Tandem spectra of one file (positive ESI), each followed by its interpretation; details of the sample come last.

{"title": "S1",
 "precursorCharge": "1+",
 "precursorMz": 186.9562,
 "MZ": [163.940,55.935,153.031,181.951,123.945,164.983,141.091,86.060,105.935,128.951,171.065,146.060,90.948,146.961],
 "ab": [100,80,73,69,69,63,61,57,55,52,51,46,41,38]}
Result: Likely iron adduct ion: FeC4H5NO4+. This scan alone may not settle the call. Observed at 0.8 min.

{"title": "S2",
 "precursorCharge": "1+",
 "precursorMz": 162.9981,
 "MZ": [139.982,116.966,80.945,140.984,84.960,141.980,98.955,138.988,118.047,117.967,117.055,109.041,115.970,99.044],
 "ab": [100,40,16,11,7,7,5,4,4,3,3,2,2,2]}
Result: Likely inorganic or metal-containing ion. Observed at 0.9 min.

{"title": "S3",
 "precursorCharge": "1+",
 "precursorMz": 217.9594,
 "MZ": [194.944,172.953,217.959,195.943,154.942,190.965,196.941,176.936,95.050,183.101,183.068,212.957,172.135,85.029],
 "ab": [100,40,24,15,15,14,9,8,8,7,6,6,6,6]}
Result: Likely inorganic or metal-containing ion. Observed at 0.9 min.

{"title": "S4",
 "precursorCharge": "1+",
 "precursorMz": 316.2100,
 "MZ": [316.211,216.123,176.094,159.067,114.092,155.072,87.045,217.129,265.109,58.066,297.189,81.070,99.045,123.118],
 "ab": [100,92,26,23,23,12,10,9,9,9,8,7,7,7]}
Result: Best ion formula, uncertain: C16H30NO5+. This scan alone may not settle the call. Observed at 0.9 min.
Peak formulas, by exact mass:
  316.211 precursor
  216.123 C10H18NO4+ (loss of C6H12O)
  155.072 C8H11O3+ (loss of C8H19NO2)
  123.118 C9H15+ (loss of C7H15NO5)
  114.092 C6H12NO+
  99.045 C5H7O2+
  87.045 C4H7O2+
  81.070 C6H9+
  58.066 C3H8N+
Possible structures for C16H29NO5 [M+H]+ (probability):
  COC(=O)CCC(=O)OCCN1C(C)(C)CC(O)CC1(C)C (24%)
  C=C(CC(=O)OC)OOCCN1C(C)(C)CC(O)CC1(C)C (16%)
  none of these (60%)

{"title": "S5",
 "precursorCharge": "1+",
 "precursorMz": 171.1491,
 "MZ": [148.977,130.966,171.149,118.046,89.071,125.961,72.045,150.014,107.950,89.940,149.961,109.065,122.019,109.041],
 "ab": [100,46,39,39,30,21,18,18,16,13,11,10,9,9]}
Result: Best ion formula, uncertain: C9H19N2O+. This scan alone may not settle the call. Much of the strong signal is not assigned to this ion. Observed at 0.9 min.

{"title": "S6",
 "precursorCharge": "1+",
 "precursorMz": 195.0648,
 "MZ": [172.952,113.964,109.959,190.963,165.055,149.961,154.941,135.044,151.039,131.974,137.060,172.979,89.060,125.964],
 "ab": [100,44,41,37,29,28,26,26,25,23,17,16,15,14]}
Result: Best ion formula, uncertain: C10H11O4+. This scan alone may not settle the call. Much of the strong signal is not assigned to this ion. Observed at 0.8 min.

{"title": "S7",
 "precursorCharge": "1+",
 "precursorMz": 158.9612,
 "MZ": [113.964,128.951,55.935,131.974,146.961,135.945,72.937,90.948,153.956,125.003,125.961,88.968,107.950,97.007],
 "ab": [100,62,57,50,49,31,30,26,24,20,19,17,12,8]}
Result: Likely inorganic or metal-containing ion. Observed at 0.8 min.

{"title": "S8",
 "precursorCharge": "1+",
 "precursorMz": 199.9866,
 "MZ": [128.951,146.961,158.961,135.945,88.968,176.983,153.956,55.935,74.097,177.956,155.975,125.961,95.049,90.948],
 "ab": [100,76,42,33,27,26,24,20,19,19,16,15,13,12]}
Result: Likely inorganic or metal-containing ion. Observed at 0.9 min.

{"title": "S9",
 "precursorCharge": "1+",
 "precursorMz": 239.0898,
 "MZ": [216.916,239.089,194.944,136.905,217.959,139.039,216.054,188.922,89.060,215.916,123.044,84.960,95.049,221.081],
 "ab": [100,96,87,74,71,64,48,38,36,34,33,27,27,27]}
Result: Low-mass fragments fit 89.060 C4H9O2+. Possible markers: 89.060 (polyethylene glycol unit). Observed at 1.0 min.

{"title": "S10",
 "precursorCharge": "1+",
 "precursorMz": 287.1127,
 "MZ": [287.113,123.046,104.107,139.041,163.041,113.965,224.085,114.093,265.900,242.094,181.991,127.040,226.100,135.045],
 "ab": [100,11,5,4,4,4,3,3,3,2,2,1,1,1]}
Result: Best ion formula, uncertain: C13H19O7+. Observed at 1.0 min.

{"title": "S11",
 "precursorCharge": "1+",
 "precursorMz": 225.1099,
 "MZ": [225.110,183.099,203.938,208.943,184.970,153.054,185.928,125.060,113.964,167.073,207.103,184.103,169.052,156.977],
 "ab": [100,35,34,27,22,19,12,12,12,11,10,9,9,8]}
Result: C10H18NaO4+; most likely C10H18O4 as [M+Na]+. No structure assigned. Observed at 0.8 min.

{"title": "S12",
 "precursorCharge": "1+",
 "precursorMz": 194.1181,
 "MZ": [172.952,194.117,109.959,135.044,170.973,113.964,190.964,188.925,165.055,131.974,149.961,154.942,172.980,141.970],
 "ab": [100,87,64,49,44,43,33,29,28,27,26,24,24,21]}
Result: Best ion formula, uncertain: C11H16NO2+. Much of the strong signal is not assigned to this ion. Observed at 0.8 min.

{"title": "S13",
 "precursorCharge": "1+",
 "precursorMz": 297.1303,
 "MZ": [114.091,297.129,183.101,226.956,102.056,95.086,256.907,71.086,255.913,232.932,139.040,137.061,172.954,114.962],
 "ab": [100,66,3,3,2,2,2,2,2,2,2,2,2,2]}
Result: C11H17N6O4+; most likely C11H16N6O4 as [M+H]+. No structure assigned. This scan alone may not settle the call. Observed at 0.9 min.
Peak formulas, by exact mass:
  297.129 precursor
  114.091 C6H12NO+ (loss of C5H5N5O3)
Possible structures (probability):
  CNOCC1OC(n2cnc3c(N)ncnc32)C(O)C1O as [M+H]+ (7%)
  decoyinine, C=C1OC(CO)(n2cnc3c(N)ncnc32)C(O)C1O as [M+NH4]+ (4%)
  none of these (89%)

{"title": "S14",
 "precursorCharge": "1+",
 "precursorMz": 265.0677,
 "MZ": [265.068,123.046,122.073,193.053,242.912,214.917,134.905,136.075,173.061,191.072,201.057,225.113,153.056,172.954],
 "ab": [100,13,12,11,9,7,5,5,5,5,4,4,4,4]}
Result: Best ion formula, uncertain: C11H14NaO6+. Another ion of the same compound would help confirm this. Observed at 0.9 min.

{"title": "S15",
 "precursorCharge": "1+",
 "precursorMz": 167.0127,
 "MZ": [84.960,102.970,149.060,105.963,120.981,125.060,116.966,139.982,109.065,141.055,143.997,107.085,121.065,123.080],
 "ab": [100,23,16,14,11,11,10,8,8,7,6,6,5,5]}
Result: Likely inorganic or metal-containing ion. This scan alone may not settle the call. Observed at 0.9 min.

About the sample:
Species: Homo sapiens
Mass spectrometer: Q Exactive
Preparation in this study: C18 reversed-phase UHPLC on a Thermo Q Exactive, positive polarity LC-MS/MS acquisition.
Method: C18 RP-UHPLC, positive mode, Q Exactive
Material: feces
Dataset: ONR HumanStudy
